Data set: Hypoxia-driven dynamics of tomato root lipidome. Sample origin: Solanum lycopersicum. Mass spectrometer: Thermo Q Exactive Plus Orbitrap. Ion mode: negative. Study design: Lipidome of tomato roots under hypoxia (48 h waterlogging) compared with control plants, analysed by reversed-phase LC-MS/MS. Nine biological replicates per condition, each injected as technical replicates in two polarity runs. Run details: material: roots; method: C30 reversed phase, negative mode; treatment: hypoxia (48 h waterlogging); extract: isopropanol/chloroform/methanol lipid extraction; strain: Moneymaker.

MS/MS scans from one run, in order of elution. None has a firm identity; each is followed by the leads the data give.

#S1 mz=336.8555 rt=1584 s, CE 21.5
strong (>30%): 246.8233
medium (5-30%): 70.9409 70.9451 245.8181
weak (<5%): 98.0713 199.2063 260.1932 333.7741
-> Reads as inorganic or metal-containing ion. A better scan would help confirm this. Estimated probability 0.78.

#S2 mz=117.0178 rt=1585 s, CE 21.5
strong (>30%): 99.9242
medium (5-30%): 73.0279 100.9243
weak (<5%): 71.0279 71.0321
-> Reads as inorganic or metal-containing ion. A better scan would help confirm this. Estimated probability 0.78. The spectrum may be mixed.

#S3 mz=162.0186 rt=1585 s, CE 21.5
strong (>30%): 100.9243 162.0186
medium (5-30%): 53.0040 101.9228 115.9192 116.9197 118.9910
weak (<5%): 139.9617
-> Reads as inorganic or metal-containing ion. Estimated probability 0.80. The spectrum may be mixed.

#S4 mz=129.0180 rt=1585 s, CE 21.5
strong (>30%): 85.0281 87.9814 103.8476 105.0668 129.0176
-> Reads as inorganic or metal-containing ion. A better scan would help confirm this. Estimated probability 0.78. The spectrum may be mixed.

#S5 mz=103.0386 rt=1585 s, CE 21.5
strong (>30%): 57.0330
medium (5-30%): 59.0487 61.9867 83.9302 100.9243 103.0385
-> Neutral losses: CO2 to 59.0487, CH2O2 to 57.0330.

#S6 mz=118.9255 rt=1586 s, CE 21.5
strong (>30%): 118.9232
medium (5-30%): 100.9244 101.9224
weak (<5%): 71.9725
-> Reads as inorganic or metal-containing ion. A better scan would help confirm this. Estimated probability 0.78. The spectrum may be mixed.

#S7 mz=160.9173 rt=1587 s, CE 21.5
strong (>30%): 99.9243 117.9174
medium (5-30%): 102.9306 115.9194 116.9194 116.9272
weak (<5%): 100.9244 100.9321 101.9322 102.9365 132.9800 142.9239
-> Reads as inorganic or metal-containing ion. Estimated probability 0.80. The spectrum may be mixed.

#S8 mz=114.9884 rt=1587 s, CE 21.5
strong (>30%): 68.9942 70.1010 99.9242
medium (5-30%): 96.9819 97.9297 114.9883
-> Reads as inorganic or metal-containing ion. A better scan would help confirm this. Estimated probability 0.78. The spectrum may be mixed.
